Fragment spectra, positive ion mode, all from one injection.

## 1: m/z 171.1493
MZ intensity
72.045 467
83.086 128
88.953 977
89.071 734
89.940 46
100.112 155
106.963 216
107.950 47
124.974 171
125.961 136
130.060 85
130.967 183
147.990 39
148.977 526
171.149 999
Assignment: Ion C9H19N2O+, likely [M+H]+ of C9H18N2O; structure open. RT 436 s.

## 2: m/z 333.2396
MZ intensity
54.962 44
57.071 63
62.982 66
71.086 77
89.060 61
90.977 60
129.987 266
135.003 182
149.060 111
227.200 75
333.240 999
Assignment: Low-mass fragments fit 89.060 C4H9O2+, 71.086 C5H11+, 57.071 C4H9+. Commonly read as 89.060 (polyethylene glycol unit), though other structures fit. No confident formula. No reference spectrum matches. RT 437 s.

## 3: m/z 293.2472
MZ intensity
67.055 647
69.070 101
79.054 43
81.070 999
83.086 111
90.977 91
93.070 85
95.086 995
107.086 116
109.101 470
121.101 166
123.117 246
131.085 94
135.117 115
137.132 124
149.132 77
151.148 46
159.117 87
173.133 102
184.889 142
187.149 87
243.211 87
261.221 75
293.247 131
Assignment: Tentatively the lipid FA 18:3 methyl ester (C19H32O2, [M+H]+). Confidence 0.84. RT 437 s.
Peaks: 67.055 C5H7+ | 69.070 C5H9+ | 79.054 C6H7+ | 81.070 C6H9+ | 83.086 C6H11+ | 93.070 C7H9+ | 95.086 C7H11+ | 107.086 C8H11+ | 109.101 C8H13+ | 121.101 C9H13+ | 123.117 C9H15+ | 131.085 C10H11+ | 135.117 C10H15+ | 137.132 C10H17+ | 149.132 C11H17+ | 151.148 C11H19+ | 159.117 C12H15+ | 243.211 C18H27+ loss of CH6O2 | 261.221 C18H29O+ loss of CH4O | 293.247 precursor

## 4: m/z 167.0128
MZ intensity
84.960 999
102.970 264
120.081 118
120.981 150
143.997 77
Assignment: Probably not a sample metabolite as such: calcium adduct ion, CaC5H7N2O2+. Confidence 0.86. RT 438 s.

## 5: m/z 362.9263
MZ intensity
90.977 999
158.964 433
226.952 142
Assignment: Probably not a sample metabolite as such: salt cluster ion, C5H5O10Na6+. Confidence 0.94. RT 439 s.

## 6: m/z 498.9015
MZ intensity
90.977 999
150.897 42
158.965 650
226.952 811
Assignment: Probably not a sample metabolite as such: salt cluster ion, C7H3O10F6Na6+. Confidence 0.96. RT 441 s.

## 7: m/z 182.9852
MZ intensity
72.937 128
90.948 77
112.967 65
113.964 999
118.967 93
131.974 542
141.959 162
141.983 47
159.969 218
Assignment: Reads as inorganic or metal-containing ion. Confidence 0.80. RT 441 s.

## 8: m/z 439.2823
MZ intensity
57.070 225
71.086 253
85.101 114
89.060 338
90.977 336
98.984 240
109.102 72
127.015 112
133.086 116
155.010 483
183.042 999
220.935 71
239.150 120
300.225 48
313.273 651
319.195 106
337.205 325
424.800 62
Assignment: [M+H]+ of C21H43O7P; a weak lead is CCCCCCCCCCCCCCCC(=O)OCC(O)COP(=O)(O)OCC or something close to it. Confidence 0.58. RT 442 s.
Peaks: 57.070 C4H9+ | 71.086 C5H11+ | 85.101 C6H13+ | 89.060 C4H9O2+ | 98.984 H4O4P+ | 109.102 C8H13+ | 127.015 C2H8O4P+ | 133.086 C6H13O3+ | 155.010 C3H8O5P+ | 183.042 C5H12O5P+ | 313.273 C19H37O3+
Structure candidates for C21H43O7P [M+H]+, most likely first: CCCCCCCCCCCCCCCC(=O)OCC(O)COP(=O)(O)OCC: 0.58 | CCCCCCCCCCCCCCCC(=O)OCC(O)COP(=O)(OC)OC: 0.13 | not listed: 0.29

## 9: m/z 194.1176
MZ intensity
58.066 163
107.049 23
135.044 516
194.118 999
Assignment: Tentatively (4-carboxyphenyl)methyl-trimethylazanium, C[N+](C)(C)Cc1ccc(C(=O)O)cc1 (C11H16NO2, [M]+). Confidence 0.58. RT 445 s.
Peaks: 58.066 C3H8N+ | 107.049 C7H7O+ loss of C4H9NO | 135.044 C8H7O2+ loss of C3H9N | 194.118 precursor
Structure candidates for C11H16NO2 [M]+, most likely first: (4-carboxyphenyl)methyl-trimethylazanium, C[N+](C)(C)Cc1ccc(C(=O)O)cc1: 0.58 | (3-carboxyphenyl)methyl-trimethylazanium, C[N+](C)(C)Cc1cccc(C(=O)O)c1: 0.06 | not listed: 0.36

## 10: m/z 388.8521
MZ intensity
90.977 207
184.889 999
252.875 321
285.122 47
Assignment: Reads as inorganic or metal-containing ion. Confidence 0.80. RT 445 s.

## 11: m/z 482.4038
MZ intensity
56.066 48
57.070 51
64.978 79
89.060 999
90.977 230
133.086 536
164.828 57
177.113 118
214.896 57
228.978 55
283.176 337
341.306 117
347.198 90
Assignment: Ion C25H56NO7+, likely [M+NH4]+ of C25H52O7; structure open. Confidence 0.88. RT 446 s.
Peaks: 57.070 C4H9+ | 283.176 C12H27O7+
Structure candidates for C25H52O7 [M+NH4]+, most likely first: CCCCCCCCCCCCCOCCOCCOCCOCCOCCOCCO: 0.23 | CCCCCCCCCCCC(C)OCCOCCOCCOCCOCCOCCO (in silico): 0.09 | not listed: 0.68

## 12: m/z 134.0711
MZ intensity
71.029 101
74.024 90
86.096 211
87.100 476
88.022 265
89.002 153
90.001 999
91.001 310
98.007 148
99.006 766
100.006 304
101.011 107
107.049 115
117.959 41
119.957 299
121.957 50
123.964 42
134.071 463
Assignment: Ion formula probably C7H8N3+. This scan alone may not settle the call. Some main peaks are unassigned, so the spectrum may be mixed. RT 447 s.

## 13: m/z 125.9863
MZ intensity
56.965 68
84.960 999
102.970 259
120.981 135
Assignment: Probably not a sample metabolite as such: calcium adduct ion, CaC3H4NO2+. Confidence 0.65. RT 448 s.

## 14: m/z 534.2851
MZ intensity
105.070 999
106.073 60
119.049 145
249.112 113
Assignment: Candidate ion formulas, none certain: C32H40NO6+ (score 0.76, explains 87%). Under C32H40NO6+: peaks explained: 249.112 C14H17O4+, 119.049 C8H7O+, 105.070 C8H9+. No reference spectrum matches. RT 448 s.

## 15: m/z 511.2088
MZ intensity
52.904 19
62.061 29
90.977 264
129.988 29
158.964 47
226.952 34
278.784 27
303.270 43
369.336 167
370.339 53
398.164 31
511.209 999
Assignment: Ion formula probably C30H32NaO6+. This scan alone may not settle the call. RT 448 s.

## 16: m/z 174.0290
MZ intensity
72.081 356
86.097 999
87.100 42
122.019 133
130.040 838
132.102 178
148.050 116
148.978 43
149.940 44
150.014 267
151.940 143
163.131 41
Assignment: Losses from the precursor: CO2 to 130.040. Low-mass fragments fit 130.040 C7H4N3+. No confident formula. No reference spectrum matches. RT 449 s.
